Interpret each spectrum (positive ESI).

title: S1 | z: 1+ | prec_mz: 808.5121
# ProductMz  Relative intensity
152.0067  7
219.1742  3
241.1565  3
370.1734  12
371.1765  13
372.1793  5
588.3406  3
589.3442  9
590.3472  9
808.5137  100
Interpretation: Ion formula probably C48H69N3NaO6+. The selected precursor is its M+2 isotope peak. RT 872 s.

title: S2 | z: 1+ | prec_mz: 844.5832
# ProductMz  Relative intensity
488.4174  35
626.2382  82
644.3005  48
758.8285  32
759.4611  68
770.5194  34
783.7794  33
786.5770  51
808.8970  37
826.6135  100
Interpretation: Ion formula probably C49H83NO8P+. This scan alone may not settle the call. RT 867 s.

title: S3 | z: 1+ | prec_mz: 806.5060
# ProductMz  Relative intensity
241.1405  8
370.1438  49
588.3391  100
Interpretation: Likely formula C48H69N3O6 ([M+Na]+, ion C48H69N3NaO6+). This scan alone may not settle the call. RT 866 s.
Candidates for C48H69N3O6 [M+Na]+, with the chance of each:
Irganox 3114, CC(C)(C)c1cc(Cn2c(=O)n(Cc3cc(C(C)(C)C)c(O)c(C(C)(C)C)c3)c(=O)n(Cc3cc(C(C)(C)C)c(O)c(C(C)(C)C)c3)c2=O)cc(C(C)(C)C)c1O 30%
something else 70%
Annotated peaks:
241.1405 C11H22NaO4+
370.1438 C24H20NO3+
588.3391 C33H47N3NaO5+

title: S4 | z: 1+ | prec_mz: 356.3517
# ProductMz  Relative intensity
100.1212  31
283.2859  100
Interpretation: Composition C22H46NO2+; not identified further. RT 819 s.

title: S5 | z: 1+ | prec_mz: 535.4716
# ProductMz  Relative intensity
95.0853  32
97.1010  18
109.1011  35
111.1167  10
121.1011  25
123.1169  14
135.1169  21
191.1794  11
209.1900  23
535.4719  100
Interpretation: Ion formula probably C34H63O4+. RT 850 s.
Annotated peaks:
95.0853 C7H11+
97.1010 C7H13+
109.1011 C8H13+
111.1167 C8H15+
121.1011 C9H13+
123.1169 C9H15+
135.1169 C10H15+
191.1794 C14H23+
209.1900 C14H25O+
535.4719 precursor

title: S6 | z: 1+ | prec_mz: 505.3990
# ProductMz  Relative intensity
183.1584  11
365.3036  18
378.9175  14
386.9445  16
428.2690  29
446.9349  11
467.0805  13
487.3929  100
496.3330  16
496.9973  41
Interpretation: Ion formula probably C30H53N2O4+. This scan alone may not settle the call. RT 925 s.

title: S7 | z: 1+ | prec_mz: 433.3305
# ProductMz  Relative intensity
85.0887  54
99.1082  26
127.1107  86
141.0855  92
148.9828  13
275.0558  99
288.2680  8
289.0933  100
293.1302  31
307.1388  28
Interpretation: Ion formula probably C27H45O4+. This scan alone may not settle the call. Some main peaks are unassigned, so the spectrum may be mixed. RT 872 s.

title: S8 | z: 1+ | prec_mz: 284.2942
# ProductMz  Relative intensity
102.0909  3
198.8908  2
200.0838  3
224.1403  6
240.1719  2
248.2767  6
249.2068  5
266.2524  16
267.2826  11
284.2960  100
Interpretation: Ion formula probably C18H38NO+. RT 802 s.

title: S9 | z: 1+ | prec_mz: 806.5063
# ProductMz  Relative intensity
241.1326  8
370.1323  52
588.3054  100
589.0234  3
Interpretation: Likely formula C48H69N3O6 ([M+Na]+, ion C48H69N3NaO6+). This scan alone may not settle the call. RT 876 s.
Candidates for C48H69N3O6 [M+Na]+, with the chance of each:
Irganox 3114, CC(C)(C)c1cc(Cn2c(=O)n(Cc3cc(C(C)(C)C)c(O)c(C(C)(C)C)c3)c(=O)n(Cc3cc(C(C)(C)C)c(O)c(C(C)(C)C)c3)c2=O)cc(C(C)(C)C)c1O 30%
something else 70%
Annotated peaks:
241.1326 C15H17N2O+

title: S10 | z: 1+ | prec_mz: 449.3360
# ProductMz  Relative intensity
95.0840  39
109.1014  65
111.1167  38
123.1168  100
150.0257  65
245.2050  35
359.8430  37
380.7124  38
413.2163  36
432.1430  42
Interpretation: Ion formula probably C26H45N2O4+. RT 854 s.

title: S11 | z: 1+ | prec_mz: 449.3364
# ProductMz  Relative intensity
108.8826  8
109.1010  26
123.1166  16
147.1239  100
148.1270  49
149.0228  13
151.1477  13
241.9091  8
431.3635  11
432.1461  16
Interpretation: Ion formula probably C26H45N2O4+. This scan alone may not settle the call. RT 824 s.

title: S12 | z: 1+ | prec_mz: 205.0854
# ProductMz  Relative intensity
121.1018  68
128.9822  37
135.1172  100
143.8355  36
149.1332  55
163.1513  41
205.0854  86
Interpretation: Composition C12H13O3+; not identified further. This scan alone may not settle the call. RT 842 s.

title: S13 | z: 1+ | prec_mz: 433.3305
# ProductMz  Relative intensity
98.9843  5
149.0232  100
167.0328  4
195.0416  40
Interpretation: Ion formula probably C27H45O4+. RT 871 s.
Annotated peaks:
149.0232 C8H5O3+

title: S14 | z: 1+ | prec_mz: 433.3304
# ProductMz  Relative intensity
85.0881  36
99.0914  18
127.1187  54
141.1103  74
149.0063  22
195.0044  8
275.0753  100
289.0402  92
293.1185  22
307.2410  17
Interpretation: Ion formula probably C27H45O4+. This scan alone may not settle the call. Some main peaks are unassigned, so the spectrum may be mixed. RT 893 s.

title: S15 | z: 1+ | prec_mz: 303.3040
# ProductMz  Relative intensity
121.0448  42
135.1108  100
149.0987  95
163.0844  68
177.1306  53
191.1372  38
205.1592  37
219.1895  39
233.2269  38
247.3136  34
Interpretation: Composition C22H39+; not identified further. This scan alone may not settle the call. Some main peaks are unassigned, so the spectrum may be mixed. RT 841 s.

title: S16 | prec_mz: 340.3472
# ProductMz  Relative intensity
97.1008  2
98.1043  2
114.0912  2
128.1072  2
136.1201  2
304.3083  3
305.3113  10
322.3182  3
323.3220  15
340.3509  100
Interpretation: Neutral losses: NH3 to 323.3220, H2O + NH3 to 305.3113. Low-mass fragments fit 128.1072 C7H14NO+, 114.0912 C6H12NO+, 97.1008 C7H13+. No confident formula. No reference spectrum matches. RT 830 s.

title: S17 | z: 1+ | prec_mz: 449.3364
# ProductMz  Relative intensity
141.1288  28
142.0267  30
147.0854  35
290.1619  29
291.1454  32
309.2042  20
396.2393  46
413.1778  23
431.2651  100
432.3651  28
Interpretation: Ion formula probably C26H45N2O4+. This scan alone may not settle the call. Some main peaks are unassigned, so the spectrum may be mixed. RT 825 s.

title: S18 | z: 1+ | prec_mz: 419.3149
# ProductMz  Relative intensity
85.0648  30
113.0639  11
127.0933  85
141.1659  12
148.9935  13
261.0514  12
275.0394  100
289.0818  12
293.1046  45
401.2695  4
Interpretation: Composition C26H43O4+; not identified further. This scan alone may not settle the call. Some main peaks are unassigned, so the spectrum may be mixed. RT 806 s.

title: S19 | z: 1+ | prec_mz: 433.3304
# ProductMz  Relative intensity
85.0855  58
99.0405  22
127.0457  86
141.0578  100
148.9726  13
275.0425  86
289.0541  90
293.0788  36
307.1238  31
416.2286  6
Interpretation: Ion formula probably C27H45O4+. This scan alone may not settle the call. Some main peaks are unassigned, so the spectrum may be mixed. RT 857 s.

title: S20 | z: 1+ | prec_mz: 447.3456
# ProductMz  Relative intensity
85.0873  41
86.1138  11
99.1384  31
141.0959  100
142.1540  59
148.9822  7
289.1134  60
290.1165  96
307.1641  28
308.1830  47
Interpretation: Ion formula probably C28H47O4+. This scan alone may not settle the call. Some main peaks are unassigned, so the spectrum may be mixed. RT 917 s.

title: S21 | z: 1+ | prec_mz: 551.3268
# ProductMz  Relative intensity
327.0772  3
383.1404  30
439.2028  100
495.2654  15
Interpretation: Tentatively bis(2,4-ditert-butylphenyl) phenyl phosphate, CC(C)(C)c1ccc(OP(=O)(Oc2ccccc2)Oc2ccc(C(C)(C)C)cc2C(C)(C)C)c(C(C)(C)C)c1 (C34H47O4P, [M+H]+). RT 915 s.
Candidates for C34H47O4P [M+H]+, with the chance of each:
bis(2,4-ditert-butylphenyl) phenyl phosphate, CC(C)(C)c1ccc(OP(=O)(Oc2ccccc2)Oc2ccc(C(C)(C)C)cc2C(C)(C)C)c(C(C)(C)C)c1 55%
something else 45%
Annotated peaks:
383.1404 C22H24O4P+ (C12H24 lost)
439.2028 C26H32O4P+ (C8H16 lost)
495.2654 C30H40O4P+ (C4H8 lost)

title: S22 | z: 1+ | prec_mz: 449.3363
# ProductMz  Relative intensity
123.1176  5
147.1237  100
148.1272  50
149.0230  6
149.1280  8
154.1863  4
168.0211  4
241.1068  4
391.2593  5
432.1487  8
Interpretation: Ion formula probably C26H45N2O4+. This scan alone may not settle the call. Some main peaks are unassigned, so the spectrum may be mixed. RT 811 s.

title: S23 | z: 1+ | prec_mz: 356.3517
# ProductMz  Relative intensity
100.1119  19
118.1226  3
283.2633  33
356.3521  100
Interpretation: [M+H]+ of C22H45NO2; probably 2-(diethylamino)ethyl hexadecanoate, CCCCCCCCCCCCCCCC(=O)OCCN(CC)CC or a near isomer. RT 818 s.
Candidates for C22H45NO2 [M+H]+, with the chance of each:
2-(diethylamino)ethyl hexadecanoate, CCCCCCCCCCCCCCCC(=O)OCCN(CC)CC 75%
something else 25%
Annotated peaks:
100.1119 C6H14N+
118.1226 C6H16NO+
283.2633 C18H35O2+ (C4H11N lost)
356.3521 precursor

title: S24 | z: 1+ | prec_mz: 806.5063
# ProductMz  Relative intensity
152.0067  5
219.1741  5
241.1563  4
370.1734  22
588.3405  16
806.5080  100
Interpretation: [M+Na]+ of C48H69N3O6; a weak lead is CC(C)Cc1cc(Cn2c(=O)n(Cc3cc(CC(C)C)c(O)c(C(C)(C)C)c3)c(=O)n(Cc3cc(CC(C)C)c(O)c(C(C)(C)C)c3)c2=O)cc(C(C)(C)C)c1O or something close to it. RT 876 s.
Candidates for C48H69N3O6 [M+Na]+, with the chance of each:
Irganox 3114, CC(C)(C)c1cc(Cn2c(=O)n(Cc3cc(C(C)(C)C)c(O)c(C(C)(C)C)c3)c(=O)n(Cc3cc(C(C)(C)C)c(O)c(C(C)(C)C)c3)c2=O)cc(C(C)(C)C)c1O 30%
CC(C)Cc1cc(Cn2c(=O)n(Cc3cc(CC(C)C)c(O)c(C(C)(C)C)c3)c(=O)n(Cc3cc(CC(C)C)c(O)c(C(C)(C)C)c3)c2=O)cc(C(C)(C)C)c1O 3%
something else 67%
Annotated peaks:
152.0067 C3H3N3NaO3+
219.1741 C15H23O+
241.1563 C15H22NaO+
370.1734 C18H25N3NaO4+
588.3405 C33H47N3NaO5+
806.5080 precursor

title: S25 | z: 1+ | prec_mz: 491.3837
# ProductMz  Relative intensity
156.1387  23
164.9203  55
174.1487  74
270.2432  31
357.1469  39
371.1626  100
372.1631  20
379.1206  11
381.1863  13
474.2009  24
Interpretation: Low-mass fragments fit 174.1487 C9H20NO2+, 156.1387 C9H18NO+. No confident formula. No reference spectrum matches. RT 858 s.

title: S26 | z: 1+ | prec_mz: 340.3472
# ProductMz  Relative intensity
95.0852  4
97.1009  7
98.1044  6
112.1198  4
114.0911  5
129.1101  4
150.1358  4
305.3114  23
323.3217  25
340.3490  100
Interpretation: Ion formula probably C22H44NO+. The selected precursor is its M+2 isotope peak. RT 839 s.

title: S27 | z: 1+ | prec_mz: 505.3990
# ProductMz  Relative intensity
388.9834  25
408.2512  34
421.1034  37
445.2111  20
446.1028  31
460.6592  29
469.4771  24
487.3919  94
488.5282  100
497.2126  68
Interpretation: Ion formula probably C30H53N2O4+. This scan alone may not settle the call. Some main peaks are unassigned, so the spectrum may be mixed. RT 906 s.

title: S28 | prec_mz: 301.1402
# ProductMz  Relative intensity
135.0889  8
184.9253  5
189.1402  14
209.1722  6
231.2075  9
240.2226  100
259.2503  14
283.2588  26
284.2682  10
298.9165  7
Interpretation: Composition C16H22NaO4+; not identified further. This ion alone may not settle the call. RT 833 s.

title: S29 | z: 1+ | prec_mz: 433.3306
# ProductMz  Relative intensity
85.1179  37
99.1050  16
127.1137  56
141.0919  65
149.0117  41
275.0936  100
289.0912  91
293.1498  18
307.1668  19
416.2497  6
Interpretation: Ion formula probably C27H45O4+. This scan alone may not settle the call. Some main peaks are unassigned, so the spectrum may be mixed. RT 913 s.

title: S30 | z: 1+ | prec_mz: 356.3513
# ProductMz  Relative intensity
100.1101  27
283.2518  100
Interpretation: Composition C22H46NO2+; not identified further. RT 828 s.

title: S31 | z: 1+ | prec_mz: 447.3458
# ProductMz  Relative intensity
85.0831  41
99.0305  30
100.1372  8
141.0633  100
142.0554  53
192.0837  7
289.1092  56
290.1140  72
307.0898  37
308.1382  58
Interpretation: Composition C28H47O4+; not identified further. This scan alone may not settle the call. Some main peaks are unassigned, so the spectrum may be mixed. RT 908 s.

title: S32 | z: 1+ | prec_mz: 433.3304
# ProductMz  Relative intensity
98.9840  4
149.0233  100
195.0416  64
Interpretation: Ion formula probably C27H45O4+. Class: Benzene and substituted derivatives. RT 892 s.
Annotated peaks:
149.0233 C8H5O3+

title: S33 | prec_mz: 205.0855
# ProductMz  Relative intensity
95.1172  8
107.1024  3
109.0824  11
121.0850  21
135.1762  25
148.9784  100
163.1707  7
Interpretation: Composition C12H13O3+; not identified further. This scan alone may not settle the call. Some main peaks are unassigned, so the spectrum may be mixed. RT 832 s.

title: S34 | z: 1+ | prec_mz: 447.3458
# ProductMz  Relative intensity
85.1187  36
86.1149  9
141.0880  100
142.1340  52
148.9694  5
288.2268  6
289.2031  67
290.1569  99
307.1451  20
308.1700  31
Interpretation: Ion formula probably C28H47O4+. This scan alone may not settle the call. Some main peaks are unassigned, so the spectrum may be mixed. RT 928 s.

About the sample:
Instrument: LTQ Velos ETD
Run type: pooled QC
Method: lipidomics LC-MS/MS positive mode
Data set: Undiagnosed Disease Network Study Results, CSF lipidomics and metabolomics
